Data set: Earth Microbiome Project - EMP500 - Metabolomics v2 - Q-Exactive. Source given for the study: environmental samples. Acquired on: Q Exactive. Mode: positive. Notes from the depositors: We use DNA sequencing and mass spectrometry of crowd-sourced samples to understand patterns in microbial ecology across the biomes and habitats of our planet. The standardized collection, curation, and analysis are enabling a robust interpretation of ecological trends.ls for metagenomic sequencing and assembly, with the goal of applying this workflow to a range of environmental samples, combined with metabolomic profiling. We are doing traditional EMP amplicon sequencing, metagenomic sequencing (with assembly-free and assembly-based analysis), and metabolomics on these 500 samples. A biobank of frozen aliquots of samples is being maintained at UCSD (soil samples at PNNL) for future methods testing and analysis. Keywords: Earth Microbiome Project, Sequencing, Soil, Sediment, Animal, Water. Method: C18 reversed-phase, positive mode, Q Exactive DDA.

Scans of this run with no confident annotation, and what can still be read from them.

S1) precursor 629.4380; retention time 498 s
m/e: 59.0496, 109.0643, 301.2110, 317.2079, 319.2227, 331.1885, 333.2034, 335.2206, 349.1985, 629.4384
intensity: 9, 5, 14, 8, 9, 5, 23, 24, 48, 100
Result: Best ion formula, uncertain: C36H62NaO7+. A better scan would help confirm this.
Peak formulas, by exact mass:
- m/z 59.0496 C3H7O+
- m/z 109.0643 C7H9O+
- m/z 317.2079 C18H30NaO3+
- m/z 331.1885 C18H28NaO4+
- m/z 333.2034 C18H30NaO4+
- m/z 335.2206 C20H31O4+
- m/z 349.1985 C18H30NaO5+
- m/z 629.4384 C36H62NaO7+ (precursor)

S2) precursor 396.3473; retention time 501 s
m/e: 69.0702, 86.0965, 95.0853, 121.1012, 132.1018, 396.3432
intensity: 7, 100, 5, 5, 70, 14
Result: Ion C24H46NO3+, likely [M+H]+ of C24H45NO3; structure open. Likely class: Carboxylic acids and derivatives.
Peak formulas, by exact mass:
- m/z 69.0702 C5H9+
- m/z 86.0965 C5H12N+
- m/z 95.0853 C7H11+
- m/z 121.1012 C9H13+
- m/z 132.1018 C6H14NO2+
- m/z 396.3432 C24H46NO3+ (precursor)

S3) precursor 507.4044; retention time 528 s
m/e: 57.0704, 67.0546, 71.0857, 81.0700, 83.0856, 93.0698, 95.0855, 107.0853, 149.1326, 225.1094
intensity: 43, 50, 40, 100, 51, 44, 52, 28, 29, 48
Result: Best ion formula, uncertain: C31H55O5+.
Peak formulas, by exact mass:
- m/z 57.0704 C4H9+
- m/z 67.0546 C5H7+
- m/z 71.0857 C5H11+
- m/z 81.0700 C6H9+
- m/z 83.0856 C6H11+
- m/z 93.0698 C7H9+
- m/z 95.0855 C7H11+
- m/z 107.0853 C8H11+
- m/z 149.1326 C11H17+

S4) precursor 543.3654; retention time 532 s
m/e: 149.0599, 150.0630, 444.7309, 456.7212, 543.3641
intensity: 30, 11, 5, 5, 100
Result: Best ion formula, uncertain: C31H52NaO6+. This ion alone may not settle the call.
Peak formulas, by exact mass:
- m/z 149.0599 C9H9O2+
- m/z 543.3641 C31H52NaO6+ (precursor)

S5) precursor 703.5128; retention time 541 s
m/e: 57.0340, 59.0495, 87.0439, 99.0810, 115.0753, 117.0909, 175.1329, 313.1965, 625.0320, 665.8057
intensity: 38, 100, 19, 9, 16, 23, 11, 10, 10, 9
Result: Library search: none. Formula: undetermined. Small ions: 117.0909 C6H13O2+, 115.0753 C6H11O2+, 87.0439 C4H7O2+, 59.0495 C3H7O+.

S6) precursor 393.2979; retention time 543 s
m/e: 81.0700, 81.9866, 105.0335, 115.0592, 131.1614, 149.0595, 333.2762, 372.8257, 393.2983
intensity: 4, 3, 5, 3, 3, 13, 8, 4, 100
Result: Composition C22H42NaO4+; not identified further. This ion alone may not settle the call.

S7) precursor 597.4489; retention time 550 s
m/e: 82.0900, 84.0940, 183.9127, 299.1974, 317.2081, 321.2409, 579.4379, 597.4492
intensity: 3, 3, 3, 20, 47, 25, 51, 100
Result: Best ion formula, uncertain: C36H62NaO5+. This ion alone may not settle the call.
Peak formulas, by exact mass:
- m/z 299.1974 C18H28NaO2+
- m/z 317.2081 C18H30NaO3+
- m/z 321.2409 C18H34NaO3+
- m/z 579.4379 C36H60NaO4+ loss of H2O
- m/z 597.4492 C36H62NaO5+ (precursor)

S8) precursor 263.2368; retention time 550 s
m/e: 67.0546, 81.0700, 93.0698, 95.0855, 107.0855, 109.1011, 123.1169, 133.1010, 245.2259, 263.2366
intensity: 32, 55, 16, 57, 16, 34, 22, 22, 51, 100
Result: Composition C18H31O+; not identified further. Likely class: Fatty Acyls.
Peak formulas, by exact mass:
- m/z 67.0546 C5H7+ loss of C13H24O
- m/z 81.0700 C6H9+ loss of C12H22O
- m/z 93.0698 C7H9+ loss of C11H22O
- m/z 95.0855 C7H11+ loss of C11H20O
- m/z 107.0855 C8H11+ loss of C10H20O
- m/z 109.1011 C8H13+ loss of C10H18O
- m/z 123.1169 C9H15+ loss of C9H16O
- m/z 133.1010 C10H13+ loss of C8H18O
- m/z 245.2259 C18H29+ loss of H2O
- m/z 263.2366 C18H31O+ (precursor)

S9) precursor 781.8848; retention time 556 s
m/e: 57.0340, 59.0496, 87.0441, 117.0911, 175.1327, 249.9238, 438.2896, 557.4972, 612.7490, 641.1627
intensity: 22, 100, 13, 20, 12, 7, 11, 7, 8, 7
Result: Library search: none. Formula: undetermined. Small ions: 117.0911 C6H13O2+, 87.0441 C4H7O2+, 59.0496 C3H7O+, 57.0340 C3H5O+.

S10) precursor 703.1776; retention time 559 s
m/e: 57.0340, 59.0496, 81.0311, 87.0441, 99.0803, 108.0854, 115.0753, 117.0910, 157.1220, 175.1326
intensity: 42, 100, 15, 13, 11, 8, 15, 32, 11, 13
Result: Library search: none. Formula: undetermined. Small ions: 157.1220 C9H17O2+, 117.0910 C6H13O2+, 115.0753 C6H11O2+, 99.0803 C6H11O+, 87.0441 C4H7O2+, 59.0496 C3H7O+, 57.0340 C3H5O+.

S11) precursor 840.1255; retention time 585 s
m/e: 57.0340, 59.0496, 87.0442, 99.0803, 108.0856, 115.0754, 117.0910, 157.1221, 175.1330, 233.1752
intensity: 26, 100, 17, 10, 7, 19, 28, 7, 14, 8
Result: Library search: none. Formula: undetermined. Small ions: 157.1221 C9H17O2+, 117.0910 C6H13O2+, 115.0754 C6H11O2+, 99.0803 C6H11O+, 87.0442 C4H7O2+, 59.0496 C3H7O+, 57.0340 C3H5O+.

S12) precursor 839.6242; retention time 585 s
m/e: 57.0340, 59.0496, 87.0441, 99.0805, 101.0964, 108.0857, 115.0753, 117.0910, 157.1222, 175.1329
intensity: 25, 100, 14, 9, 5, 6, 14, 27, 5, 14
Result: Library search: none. Formula: undetermined. Small ions: 157.1222 C9H17O2+, 117.0910 C6H13O2+, 115.0753 C6H11O2+, 99.0805 C6H11O+, 87.0441 C4H7O2+, 59.0496 C3H7O+, 57.0340 C3H5O+.

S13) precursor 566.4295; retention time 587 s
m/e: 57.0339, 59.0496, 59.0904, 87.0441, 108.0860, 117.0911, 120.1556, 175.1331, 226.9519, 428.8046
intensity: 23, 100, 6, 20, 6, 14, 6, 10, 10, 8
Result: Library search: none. Formula: undetermined. Small ions: 117.0911 C6H13O2+, 87.0441 C4H7O2+, 59.0496 C3H7O+, 57.0339 C3H5O+.

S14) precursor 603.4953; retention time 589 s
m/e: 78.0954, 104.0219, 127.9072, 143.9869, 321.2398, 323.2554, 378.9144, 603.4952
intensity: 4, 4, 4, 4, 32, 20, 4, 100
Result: Best ion formula, uncertain: C36H68NaO5+.
Peak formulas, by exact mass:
- m/z 321.2398 C18H34NaO3+
- m/z 323.2554 C18H36NaO3+
- m/z 603.4952 C36H68NaO5+ (precursor)

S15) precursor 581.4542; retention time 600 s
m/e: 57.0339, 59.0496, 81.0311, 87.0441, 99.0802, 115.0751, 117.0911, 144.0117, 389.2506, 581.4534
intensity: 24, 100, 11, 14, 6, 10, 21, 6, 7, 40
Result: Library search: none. Formula candidates: C36H62NaO4+ (55% of fragment height). Small ions: 117.0911 C6H13O2+, 115.0751 C6H11O2+, 99.0802 C6H11O+, 87.0441 C4H7O2+, 59.0496 C3H7O+, 57.0339 C3H5O+.
